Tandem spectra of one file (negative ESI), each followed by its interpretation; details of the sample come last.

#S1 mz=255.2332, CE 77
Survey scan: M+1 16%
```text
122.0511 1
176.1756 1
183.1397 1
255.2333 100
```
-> Ion formula C16H31O2-; adduct and structure open. May be an in-source fragment. Observed at 139 s.

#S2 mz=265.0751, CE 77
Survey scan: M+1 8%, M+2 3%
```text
59.0140 100 "C2H3O2-"
79.9575 12
96.9603 35 "HO4S-"
202.9867 6
```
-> Ion formula probably C10H17O6S-. This scan alone may not settle the call. (p = 0.89). Observed at 139 s.

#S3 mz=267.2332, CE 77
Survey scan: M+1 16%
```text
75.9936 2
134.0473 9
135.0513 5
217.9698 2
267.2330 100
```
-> Ion formula probably C17H31O2-. Observed at 143 s.

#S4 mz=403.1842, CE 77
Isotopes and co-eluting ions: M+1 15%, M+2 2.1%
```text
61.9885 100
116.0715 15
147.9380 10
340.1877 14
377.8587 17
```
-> Candidate ion formulas, none certain: C16H27N4O8- 0.29. Observed at 140 s.

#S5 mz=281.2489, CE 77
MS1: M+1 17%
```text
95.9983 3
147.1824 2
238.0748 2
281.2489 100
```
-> Ion formula C18H33O2-; adduct and structure open. May be an in-source fragment. Observed at 138 s.

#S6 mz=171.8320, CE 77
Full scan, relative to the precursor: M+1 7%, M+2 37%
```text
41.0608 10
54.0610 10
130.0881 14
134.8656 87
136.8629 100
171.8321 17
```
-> Reads as inorganic or metal-containing ion. This scan alone may not settle the call. (p = 0.78). Observed at 138 s.

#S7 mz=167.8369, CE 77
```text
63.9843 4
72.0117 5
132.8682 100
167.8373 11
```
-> Reads as inorganic or metal-containing ion. This scan alone may not settle the call. (p = 0.78). Observed at 145 s.

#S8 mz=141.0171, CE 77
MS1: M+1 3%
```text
59.0140 100 "C2H3O2- (loss of C2H3NaO2)"
```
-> Ion formula probably C4H6NaO4-. This ion alone may not settle the call. (p = 0.85). Observed at 139 s.

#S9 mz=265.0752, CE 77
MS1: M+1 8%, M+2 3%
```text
59.0139 100 "C2H3O2-"
79.9577 10
96.9604 33 "HO4S-"
113.8475 6
166.9473 6
```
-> Ion formula probably C10H17O6S-. This scan alone may not settle the call. (p = 0.87). Observed at 142 s.

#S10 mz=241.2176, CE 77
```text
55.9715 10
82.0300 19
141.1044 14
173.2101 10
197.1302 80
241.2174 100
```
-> Ion formula probably C15H29O2-. The spectrum may be mixed. Observed at 140 s.

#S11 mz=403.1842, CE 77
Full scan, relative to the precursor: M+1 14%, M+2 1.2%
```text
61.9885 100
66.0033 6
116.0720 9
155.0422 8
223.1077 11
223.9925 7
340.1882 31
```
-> Candidate ion formulas, none certain: C16H27N4O8- 0.54. Observed at 144 s.

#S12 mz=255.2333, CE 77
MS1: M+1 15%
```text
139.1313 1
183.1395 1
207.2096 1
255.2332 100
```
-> Ion formula C16H31O2-; adduct and structure open. May be an in-source fragment. Observed at 143 s.

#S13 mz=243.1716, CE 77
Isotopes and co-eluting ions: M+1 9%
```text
54.0432 10
82.0664 16 "C5H8N-"
105.0975 12
111.9610 10
130.0874 65 "C6H12NO2-"
194.2367 12
199.1820 57 "C11H23N2O- (loss of CO2)"
243.1719 100 "C12H23N2O3- (precursor)"
```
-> Likely formula C12H24N2O3 ([M-H]-, ion C12H23N2O3-). Likely class: Carboxylic acids and derivatives. (p = 0.96). Observed at 138 s.
Ranked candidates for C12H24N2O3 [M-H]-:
0.30 Leucylleucine, CC(C)CC(N)C(=O)NC(CC(C)C)C(=O)O
0.13 H-Leu-Ile-OH, CCC(C)C(NC(=O)C(N)CC(C)C)C(=O)O
0.05 H-Ile-Leu-OH, CCC(C)C(N)C(=O)NC(CC(C)C)C(=O)O
0.04 Isoleucylisoleucine, CCC(C)C(N)C(=O)NC(C(=O)O)C(C)CC
0.48 not listed

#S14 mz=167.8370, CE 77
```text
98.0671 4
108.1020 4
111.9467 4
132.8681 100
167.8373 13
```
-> Reads as inorganic or metal-containing ion. (p = 0.65). Observed at 141 s.

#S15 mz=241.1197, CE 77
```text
80.0206 16
82.0301 31 "C4H4NO-"
83.9129 15
84.9801 15
141.1044 24 "C7H13N2O-"
197.1301 100 "C10H17N2O2- (loss of CO2)"
241.1200 38 "C11H17N2O4- (precursor)"
```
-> Likely formula C11H18N2O4 ([M-H]-, ion C11H17N2O4-). Likely class: Carboxylic acids and derivatives. This scan alone may not settle the call. (p = 0.91) The spectrum may be mixed. Observed at 143 s.
Ranked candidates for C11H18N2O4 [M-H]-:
0.11 Pyroglutamylleucine, CC(C)CC(NC(=O)C1CCC(=O)N1)C(=O)O
0.04 PyroglutamylIsoleucine, CCC(C)C(NC(=O)C1CCC(=O)N1)C(=O)O
0.85 not listed

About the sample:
Source: Escherichia coli
Acquired on: Thermo Orbitrap Exploris 240
Sample: strain: clinical isolate; dose: 4x MIC; material: bacterial cell pellet; time: 4 h
Data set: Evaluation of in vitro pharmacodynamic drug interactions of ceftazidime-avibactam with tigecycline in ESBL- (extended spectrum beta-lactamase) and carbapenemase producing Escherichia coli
